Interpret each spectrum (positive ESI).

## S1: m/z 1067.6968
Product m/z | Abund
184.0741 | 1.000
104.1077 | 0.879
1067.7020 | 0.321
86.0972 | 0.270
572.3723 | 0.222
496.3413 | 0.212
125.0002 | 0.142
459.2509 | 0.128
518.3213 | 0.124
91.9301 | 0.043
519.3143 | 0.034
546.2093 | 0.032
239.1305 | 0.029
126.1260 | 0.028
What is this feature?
Ion formula probably C52H104N2NaO14P2+. The selected precursor is its M+2 isotope peak. Retention time: 3.9 min.

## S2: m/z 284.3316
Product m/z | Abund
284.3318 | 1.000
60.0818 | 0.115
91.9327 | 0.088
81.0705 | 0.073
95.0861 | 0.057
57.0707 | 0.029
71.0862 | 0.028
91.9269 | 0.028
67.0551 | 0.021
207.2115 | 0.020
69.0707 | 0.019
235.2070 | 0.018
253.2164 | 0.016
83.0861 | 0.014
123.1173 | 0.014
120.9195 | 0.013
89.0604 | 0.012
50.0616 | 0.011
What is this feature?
[M]+ of C19H42N; a weak lead is cetrimonium, CCCCCCCCCCCCCCCC[N+](C)(C)C or something close to it. Retention time: 3.9 min.

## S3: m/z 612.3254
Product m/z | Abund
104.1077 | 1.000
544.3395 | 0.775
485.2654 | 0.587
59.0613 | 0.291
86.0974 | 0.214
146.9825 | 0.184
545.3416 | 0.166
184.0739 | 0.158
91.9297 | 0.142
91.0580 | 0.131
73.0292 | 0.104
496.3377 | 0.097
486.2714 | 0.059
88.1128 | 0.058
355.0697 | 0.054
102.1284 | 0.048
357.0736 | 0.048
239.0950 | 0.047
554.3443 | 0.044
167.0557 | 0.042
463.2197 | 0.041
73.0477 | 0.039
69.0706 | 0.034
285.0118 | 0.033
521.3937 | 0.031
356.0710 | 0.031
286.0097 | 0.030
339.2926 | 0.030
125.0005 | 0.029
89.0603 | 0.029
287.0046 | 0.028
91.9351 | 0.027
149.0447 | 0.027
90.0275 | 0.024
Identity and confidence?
Ion formula probably C27H50NO14+. The call may need more than this one scan. Retention time: 4.0 min.
Peak formulas, by exact mass: 73.0292 C3H5O2+; 167.0557 C5H11O6+; 463.2197 C21H35O11+

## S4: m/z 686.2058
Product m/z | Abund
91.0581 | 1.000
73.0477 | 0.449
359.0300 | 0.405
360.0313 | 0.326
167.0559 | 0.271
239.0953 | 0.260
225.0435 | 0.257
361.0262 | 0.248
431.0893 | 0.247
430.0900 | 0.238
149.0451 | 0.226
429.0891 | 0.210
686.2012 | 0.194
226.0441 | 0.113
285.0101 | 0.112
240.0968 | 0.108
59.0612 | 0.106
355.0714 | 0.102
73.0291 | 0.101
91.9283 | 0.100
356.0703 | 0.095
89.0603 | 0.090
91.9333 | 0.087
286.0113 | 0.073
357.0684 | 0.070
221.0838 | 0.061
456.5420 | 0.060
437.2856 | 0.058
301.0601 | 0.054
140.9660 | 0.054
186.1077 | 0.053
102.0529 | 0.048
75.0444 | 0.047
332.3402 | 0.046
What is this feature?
Reads as siloxane background ion. Retention time: 4.2 min.

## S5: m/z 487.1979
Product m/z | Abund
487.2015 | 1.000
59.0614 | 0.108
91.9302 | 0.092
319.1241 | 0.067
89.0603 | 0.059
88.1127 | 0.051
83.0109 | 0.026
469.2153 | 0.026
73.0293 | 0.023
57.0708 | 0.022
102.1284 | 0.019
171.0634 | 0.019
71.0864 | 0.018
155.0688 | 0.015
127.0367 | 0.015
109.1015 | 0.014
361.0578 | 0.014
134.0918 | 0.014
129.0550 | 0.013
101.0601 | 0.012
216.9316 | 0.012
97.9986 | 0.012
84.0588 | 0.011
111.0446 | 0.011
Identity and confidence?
Fragments with one fitting formula: 102.1284 C6H16N+, 89.0603 C4H9O2+, 88.1127 C5H14N+, 73.0293 C3H5O2+, 71.0864 C5H11+, 59.0614 C2H7N2+, 57.0708 C4H9+. Commonly read as 89.0603 (polyethylene glycol unit), though other structures fit. Retention time: 4.2 min.

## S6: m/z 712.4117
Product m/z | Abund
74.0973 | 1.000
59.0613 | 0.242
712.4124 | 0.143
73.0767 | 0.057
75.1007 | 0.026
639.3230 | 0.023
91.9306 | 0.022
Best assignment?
Fragments with one fitting formula: 74.0973 C4H12N+, 73.0767 C3H9N2+, 59.0613 C2H7N2+. Retention time: 4.3 min.

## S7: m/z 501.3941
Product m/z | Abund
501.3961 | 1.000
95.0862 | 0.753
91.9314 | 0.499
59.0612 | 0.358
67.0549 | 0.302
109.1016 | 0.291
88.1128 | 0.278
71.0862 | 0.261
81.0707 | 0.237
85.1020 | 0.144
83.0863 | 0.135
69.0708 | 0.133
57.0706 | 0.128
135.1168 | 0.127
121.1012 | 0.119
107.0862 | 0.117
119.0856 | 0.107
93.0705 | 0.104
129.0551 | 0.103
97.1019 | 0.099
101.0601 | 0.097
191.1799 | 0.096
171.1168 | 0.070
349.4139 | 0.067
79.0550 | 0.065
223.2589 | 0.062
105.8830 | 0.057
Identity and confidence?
Composition C32H53O4+; not identified further. This scan alone may not settle the call. Retention time: 4.4 min.
Peak formulas, by exact mass: 57.0706 C4H9+; 67.0549 C5H7+; 69.0708 C5H9+; 71.0862 C5H11+; 79.0550 C6H7+; 81.0707 C6H9+; 83.0863 C6H11+; 85.1020 C6H13+; 93.0705 C7H9+; 95.0862 C7H11+; 97.1019 C7H13+; 101.0601 C5H9O2+; 107.0862 C8H11+; 109.1016 C8H13+; 119.0856 C9H11+; 121.1012 C9H13+; 129.0551 C6H9O3+; 135.1168 C10H15+; 171.1168 C13H15+; 191.1799 C14H23+; 501.3961 C32H53O4+ precursor

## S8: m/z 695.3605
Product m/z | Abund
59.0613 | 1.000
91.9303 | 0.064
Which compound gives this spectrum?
Ion formula probably C35H57N2O8P2+. This ion alone may not settle the call. Retention time: 4.4 min.
Peak formulas, by exact mass: 59.0613 C2H7N2+

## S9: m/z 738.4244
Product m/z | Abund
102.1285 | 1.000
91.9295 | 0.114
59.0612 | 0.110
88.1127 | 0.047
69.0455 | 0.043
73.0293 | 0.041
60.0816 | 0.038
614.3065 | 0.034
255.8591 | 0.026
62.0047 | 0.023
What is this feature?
Fragments with one fitting formula: 102.1285 C6H16N+, 59.0612 C2H7N2+. Retention time: 4.4 min.

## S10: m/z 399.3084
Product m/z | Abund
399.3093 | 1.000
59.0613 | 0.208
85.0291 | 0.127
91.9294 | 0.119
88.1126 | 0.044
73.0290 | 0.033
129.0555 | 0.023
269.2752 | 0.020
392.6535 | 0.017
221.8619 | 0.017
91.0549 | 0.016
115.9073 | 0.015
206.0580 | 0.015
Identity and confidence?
Composition C21H44NaO5+; not identified further. This ion alone may not settle the call. Retention time: 4.5 min.

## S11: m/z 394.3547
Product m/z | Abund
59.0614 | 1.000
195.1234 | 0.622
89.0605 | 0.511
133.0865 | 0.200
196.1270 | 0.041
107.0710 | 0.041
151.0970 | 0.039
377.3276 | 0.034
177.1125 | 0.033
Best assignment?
C21H48NO5+; most likely C21H44O5 as [M+NH4]+. No structure assigned. Class: Organooxygen compounds. Retention time: 4.5 min.
Peak formulas, by exact mass: 107.0710 C4H11O3+; 195.1234 C8H19O5+
Candidates for C21H44O5 [M+NH4]+, with the chance of each: 2-[2-[2-(2-tridecoxyethoxy)ethoxy]ethoxy]ethanol, CCCCCCCCCCCCCOCCOCCOCCOCCO (0.31); CCCCCCCCCCCC(C)OCCOCCOCCOCCO (in silico) (0.03); other (0.66)

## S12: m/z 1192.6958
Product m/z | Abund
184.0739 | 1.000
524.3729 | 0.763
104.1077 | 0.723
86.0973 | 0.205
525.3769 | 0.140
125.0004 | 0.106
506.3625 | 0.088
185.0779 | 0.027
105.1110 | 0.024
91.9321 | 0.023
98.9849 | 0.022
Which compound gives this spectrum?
Fragments with one fitting formula: 104.1077 C5H14NO+, 86.0973 C5H12N+. Commonly read as 104.1077 (choline), though other structures fit. Retention time: 4.9 min.

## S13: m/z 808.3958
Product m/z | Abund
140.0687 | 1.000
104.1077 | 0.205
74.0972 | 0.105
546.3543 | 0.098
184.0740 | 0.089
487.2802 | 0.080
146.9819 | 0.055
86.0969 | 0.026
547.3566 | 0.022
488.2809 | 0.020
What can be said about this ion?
Fragments with one fitting formula: 104.1077 C5H14NO+, 74.0972 C4H12N+. Commonly read as 104.1077 (choline), though other structures fit. Retention time: 4.9 min.

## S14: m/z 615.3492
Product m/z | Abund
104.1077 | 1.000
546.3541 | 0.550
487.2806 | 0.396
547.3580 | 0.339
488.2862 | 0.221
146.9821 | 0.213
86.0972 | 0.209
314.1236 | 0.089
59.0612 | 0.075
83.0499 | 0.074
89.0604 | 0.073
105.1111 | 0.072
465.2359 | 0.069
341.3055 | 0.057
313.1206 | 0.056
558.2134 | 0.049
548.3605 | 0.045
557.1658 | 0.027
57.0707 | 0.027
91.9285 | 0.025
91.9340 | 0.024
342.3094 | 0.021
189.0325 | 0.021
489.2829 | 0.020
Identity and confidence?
Fragments with one fitting formula: 104.1077 C5H14NO+, 89.0604 C4H9O2+, 86.0972 C5H12N+, 59.0612 C2H7N2+. Commonly read as 104.1077 (choline), 86.0972 (leucine or isoleucine immonium), though other structures fit. Retention time: 4.9 min.

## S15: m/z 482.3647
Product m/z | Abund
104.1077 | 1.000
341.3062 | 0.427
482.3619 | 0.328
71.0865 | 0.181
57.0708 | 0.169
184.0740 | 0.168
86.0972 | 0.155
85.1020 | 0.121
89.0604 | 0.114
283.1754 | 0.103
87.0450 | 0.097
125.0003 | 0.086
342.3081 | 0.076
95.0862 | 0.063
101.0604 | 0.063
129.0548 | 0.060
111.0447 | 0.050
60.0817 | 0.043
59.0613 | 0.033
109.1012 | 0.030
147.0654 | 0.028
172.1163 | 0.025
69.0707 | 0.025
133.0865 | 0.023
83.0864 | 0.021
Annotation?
Tentatively the lipid LPC O-16:0 (C24H52NO6P, [M+H]+). This scan alone may not settle the call. Retention time: 4.9 min.
Peak formulas, by exact mass: 57.0708 C4H9+; 60.0817 C3H10N+; 71.0865 C5H11+; 85.1020 C6H13+; 86.0972 C5H12N+; 87.0450 C4H7O2+; 95.0862 C7H11+; 101.0604 C5H9O2+; 104.1077 C5H14NO+; 111.0447 C6H7O2+; 125.0003 C2H6O4P+; 129.0548 C6H9O3+; 184.0740 C5H15NO4P+; 341.3062 C21H41O3+; 482.3619 C24H53NO6P+ precursor

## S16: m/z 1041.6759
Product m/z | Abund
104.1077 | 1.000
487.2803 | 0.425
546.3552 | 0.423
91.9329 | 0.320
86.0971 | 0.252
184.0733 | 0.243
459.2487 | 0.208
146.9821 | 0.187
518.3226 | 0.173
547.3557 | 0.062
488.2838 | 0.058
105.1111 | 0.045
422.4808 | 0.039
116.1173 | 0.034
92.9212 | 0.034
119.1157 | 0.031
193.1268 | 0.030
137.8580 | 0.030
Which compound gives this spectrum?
Fragments with one fitting formula: 104.1077 C5H14NO+, 86.0971 C5H12N+. Commonly read as 104.1077 (choline), though other structures fit. Retention time: 5.0 min.

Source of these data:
Organism: Homo sapiens
MS platform: Q-Exactive
Preparation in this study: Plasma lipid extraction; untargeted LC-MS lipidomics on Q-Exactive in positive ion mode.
Method: positive mode LC-MS, Q-Exactive
Clinical group: normal control
Material: plasma
Data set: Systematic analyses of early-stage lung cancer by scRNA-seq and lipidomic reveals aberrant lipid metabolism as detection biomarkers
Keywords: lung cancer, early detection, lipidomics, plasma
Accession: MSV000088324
